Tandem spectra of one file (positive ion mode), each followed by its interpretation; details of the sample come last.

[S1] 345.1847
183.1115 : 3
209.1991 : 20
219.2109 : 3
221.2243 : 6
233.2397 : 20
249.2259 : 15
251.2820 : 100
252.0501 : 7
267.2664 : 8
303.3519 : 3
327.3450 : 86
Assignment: Ion formula probably C24H25O2+. A better scan would help confirm this. Some main peaks are unassigned, so the spectrum may be mixed. RT = 14.7 min

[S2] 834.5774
133.0857 : 12 C6H13O3+
227.2003 : 100 C14H27O2+
Assignment: Tentatively CCCCCCCCCCCC(=O)OCCOCCOCCOCCOCCOCCOCCOCCOCCOCCOCCOCCOCCOCCO or a related isomer (C40H80O16, [M+NH4]+). RT = 14.8 min.
Chance of each structure for C40H80O16 [M+NH4]+: CCCCCCCCCCCC(=O)OCCOCCOCCOCCOCCOCCOCCOCCOCCOCCOCCOCCOCCOCCO 0.51 | something else 0.49

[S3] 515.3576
93.0699 : 3
121.0646 : 69 C8H9O+
131.0697 : 3
133.0857 : 100
147.0801 : 23 C10H11O+
149.0958 : 6 C10H13O+
163.1113 : 3
165.0907 : 58 C10H13O2+
177.1117 : 20
191.1063 : 4 C12H15O2+
209.1168 : 18 C12H17O3+
233.1895 : 68 C16H25O+
259.2045 : 4
277.2159 : 86 C18H29O2+
321.2418 : 4 C20H33O3+
403.2324 : 4 C20H35O8+
Assignment: Tentatively CC(C)(C)CC(C)(C)c1ccc(OCCOCCOCCOCCOCCOCCOCCO)cc1 (C28H50O8, [M+H]+). Class: Benzene and substituted derivatives. RT = 14.6 min.
Chance of each structure for C28H50O8 [M+H]+: CC(C)(C)CC(C)(C)c1ccc(OCCOCCOCCOCCOCCOCCOCCO)cc1 0.67 | CCCCCCCCc1ccc(OCCOCCOCCOCCOCCOCCOCCO)cc1 0.03 | something else 0.30

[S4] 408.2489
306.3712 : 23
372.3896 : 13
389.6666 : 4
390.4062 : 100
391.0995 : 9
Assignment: Ion formula probably C21H34N3O5+. A better scan would help confirm this. Some main peaks are unassigned, so the spectrum may be mixed. RT = 14.4 min

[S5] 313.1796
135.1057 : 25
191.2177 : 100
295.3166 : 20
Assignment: The ion is C20H25O3+. A better scan would help confirm this. Some main peaks are unassigned, so the spectrum may be mixed. RT = 14.6 min

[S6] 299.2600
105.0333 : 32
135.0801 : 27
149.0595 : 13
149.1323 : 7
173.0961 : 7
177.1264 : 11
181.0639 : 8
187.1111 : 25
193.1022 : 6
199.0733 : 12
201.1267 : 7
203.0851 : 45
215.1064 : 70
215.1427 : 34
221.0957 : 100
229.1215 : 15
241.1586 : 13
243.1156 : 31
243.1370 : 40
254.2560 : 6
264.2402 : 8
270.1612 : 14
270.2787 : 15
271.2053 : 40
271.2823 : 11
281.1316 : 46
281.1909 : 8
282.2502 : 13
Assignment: Formula: undetermined. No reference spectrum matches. RT = 14.6 min

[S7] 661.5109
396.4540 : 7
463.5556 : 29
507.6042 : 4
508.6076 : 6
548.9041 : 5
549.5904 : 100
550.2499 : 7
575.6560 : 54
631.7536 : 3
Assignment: Reads as inorganic or metal-containing ion. A better scan would help confirm this. RT = 14.8 min

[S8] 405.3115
155.1176 : 9 C8H15N2O+
169.1334 : 25 C9H17N2O+
170.1412 : 100
187.1438 : 3
219.1376 : 20 C14H19O2+
292.1901 : 6 C17H26NO3+
405.3105 : 64 precursor
Assignment: Ion formula probably C24H41N2O3+. A better scan would help confirm this. RT = 13.7 min

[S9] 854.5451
103.0389 : 100 C4H7O3+
121.0646 : 7 C8H9O+
133.0857 : 5 C6H13O3+
147.0650 : 8 C6H11O4+
147.0803 : 6 C10H11O+
165.0909 : 6 C10H13O2+
233.1897 : 21 C16H25O+
277.2160 : 21 C18H29O2+
Assignment: Tentatively CCCCCCCCc1ccc(OCCOCCOCCOCCOCCOCCOCCOCCOCCOCCOCCOCCOCCOCC(=O)O)cc1 or a related isomer (C42H76O16, [M+NH4]+). RT = 14.7 min.
Chance of each structure for C42H76O16 [M+NH4]+: CCCCCCCCc1ccc(OCCOCCOCCOCCOCCOCCOCCOCCOCCOCCOCCOCCOCCOCC(=O)O)cc1 0.30 | CC(C)(C)CC(C)(C)c1ccc(OCCOCCOCCOCCOCCOCCOCCOCCOCCOCCOCCOCCOCCOCC(=O)O)cc1 (in silico) 0.12 | something else 0.58

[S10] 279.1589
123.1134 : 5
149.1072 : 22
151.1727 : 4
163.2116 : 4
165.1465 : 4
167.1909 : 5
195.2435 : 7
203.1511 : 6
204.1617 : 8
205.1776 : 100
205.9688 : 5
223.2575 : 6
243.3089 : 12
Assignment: Ion formula probably C16H23O4+. A better scan would help confirm this. Some main peaks are unassigned, so the spectrum may be mixed. RT = 13.5 min

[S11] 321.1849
91.0542 : 9 C7H7+
105.0698 : 71 C8H9+
119.0854 : 100 C9H11+
139.0751 : 11 C8H11O2+
157.1010 : 6 C12H13+
171.1165 : 5 C13H15+
185.0958 : 3
201.0907 : 5 C13H13O2+
203.1064 : 5 C13H15O2+
225.1268 : 4
233.1323 : 6 C18H17+ loss of C4H8O2
243.1375 : 6 C16H19O2+ loss of C6H6
275.1791 : 5 C21H23+ loss of CH2O2
Assignment: C22H25O2+; most likely C22H24O2 as [M+H]+. No structure assigned. RT = 14.2 min

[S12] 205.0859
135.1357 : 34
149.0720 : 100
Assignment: Ion formula probably C12H13O3+. A better scan would help confirm this. Some main peaks are unassigned, so the spectrum may be mixed. RT = 14.5 min

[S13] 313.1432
91.0542 : 100 C7H7+
105.0334 : 10 C7H5O+
107.0490 : 6 C7H7O+
109.1010 : 4 C8H13+
117.0697 : 10 C9H9+
123.1165 : 4 C9H15+
138.1286 : 3
140.1432 : 4
149.0231 : 50 C8H5O3+
149.0594 : 45 C9H9O2+
149.0958 : 23 C10H13O+
191.1065 : 6 C12H15O2+
193.1013 : 7 C15H13+
207.1158 : 7 C16H15+
209.0953 : 10 C15H13O+
217.1003 : 6 C17H13+ loss of C2H8O4
257.1542 : 6 C17H21O2+ loss of C2O2
277.2162 : 5
295.1469 : 4
Assignment: Tentatively Benzyl butyl phthalate, CCCCOC(=O)c1ccccc1C(=O)OCc1ccccc1 or a related isomer (C19H20O4, [M+H]+). Class: Benzene and substituted derivatives. RT = 13.6 min.
Chance of each structure for C19H20O4 [M+H]+: Benzyl butyl phthalate, CCCCOC(=O)c1ccccc1C(=O)OCc1ccccc1 0.69 | something else 0.31

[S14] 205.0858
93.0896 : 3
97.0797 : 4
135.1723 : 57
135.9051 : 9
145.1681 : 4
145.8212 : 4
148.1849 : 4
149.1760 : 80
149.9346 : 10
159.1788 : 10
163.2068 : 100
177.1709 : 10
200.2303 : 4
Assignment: Ion formula probably C12H13O3+. A better scan would help confirm this. Some main peaks are unassigned, so the spectrum may be mixed. RT = 13.5 min

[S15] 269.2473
91.0542 : 63 C7H7+
95.0855 : 34 C7H11+
97.1011 : 18 C7H13+
107.0854 : 13 C8H11+
109.1011 : 90 C8H13+
111.1168 : 23 C8H15+
119.0854 : 45 C9H11+
121.1010 : 19 C9H13+
123.1167 : 83 C9H15+
127.1115 : 29 C8H15O+
135.1167 : 21 C10H15+
137.1323 : 51 C10H17+
147.0802 : 100
149.0594 : 35
149.0959 : 10
149.1323 : 31
151.1479 : 18 C11H19+
155.1428 : 17 C10H19O+
163.1479 : 31
177.1633 : 17
191.1063 : 31
191.1791 : 44 C14H23+ loss of C3H10O2
193.1946 : 11 C14H25+ loss of C3H8O2
223.2051 : 15 C15H27O+ loss of C2H6O
233.2259 : 30 C17H29+ loss of 2 H2O
251.1426 : 10
251.2001 : 36
269.2454 : 23 precursor
Assignment: C17H33O2+; most likely C17H32O2 as [M+H]+. No structure assigned. RT = 13.7 min

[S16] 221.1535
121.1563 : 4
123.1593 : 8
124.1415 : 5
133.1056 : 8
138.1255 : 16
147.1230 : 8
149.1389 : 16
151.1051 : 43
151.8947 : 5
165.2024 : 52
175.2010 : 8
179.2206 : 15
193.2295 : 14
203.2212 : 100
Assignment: The ion is C14H21O2+. A better scan would help confirm this. Some main peaks are unassigned, so the spectrum may be mixed. RT = 13.6 min

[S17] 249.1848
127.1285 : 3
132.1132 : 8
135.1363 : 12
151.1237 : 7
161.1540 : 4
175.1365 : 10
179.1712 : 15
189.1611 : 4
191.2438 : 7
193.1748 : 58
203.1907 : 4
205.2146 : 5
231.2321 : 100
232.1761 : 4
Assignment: The ion is C16H25O2+. A better scan would help confirm this. Some main peaks are unassigned, so the spectrum may be mixed. RT = 14.7 min

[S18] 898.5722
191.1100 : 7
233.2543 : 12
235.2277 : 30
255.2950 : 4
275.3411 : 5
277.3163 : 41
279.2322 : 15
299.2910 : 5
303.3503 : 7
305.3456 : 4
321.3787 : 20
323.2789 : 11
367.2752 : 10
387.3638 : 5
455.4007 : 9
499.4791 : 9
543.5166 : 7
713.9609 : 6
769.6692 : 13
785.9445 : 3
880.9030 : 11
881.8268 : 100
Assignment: The ion is C44H84NO17+. A better scan would help confirm this. Some main peaks are unassigned, so the spectrum may be mixed. RT = 14.5 min

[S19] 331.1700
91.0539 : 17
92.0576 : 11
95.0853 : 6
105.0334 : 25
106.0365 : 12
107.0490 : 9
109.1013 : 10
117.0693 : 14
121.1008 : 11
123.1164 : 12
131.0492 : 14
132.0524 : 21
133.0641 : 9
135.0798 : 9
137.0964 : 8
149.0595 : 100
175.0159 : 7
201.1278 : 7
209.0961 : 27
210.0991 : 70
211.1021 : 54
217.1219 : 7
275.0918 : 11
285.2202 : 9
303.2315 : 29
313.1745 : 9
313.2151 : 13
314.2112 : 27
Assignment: Fragments with one fitting formula: 137.0964 C9H13O+, 123.1164 C9H15+, 121.1008 C9H13+, 117.0693 C9H9+, 109.1013 C8H13+, 95.0853 C7H11+, 91.0539 C7H7+. Formula: undetermined. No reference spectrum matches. RT = 13.9 min

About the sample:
Sample origin: Homo sapiens
Instrument: LTQ Orbitrap Velos
Time: 48 h
Method: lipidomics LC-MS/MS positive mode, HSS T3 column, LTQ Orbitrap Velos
Treatment: icMERS-CoV infection
Material: primary human airway epithelial cells
Project: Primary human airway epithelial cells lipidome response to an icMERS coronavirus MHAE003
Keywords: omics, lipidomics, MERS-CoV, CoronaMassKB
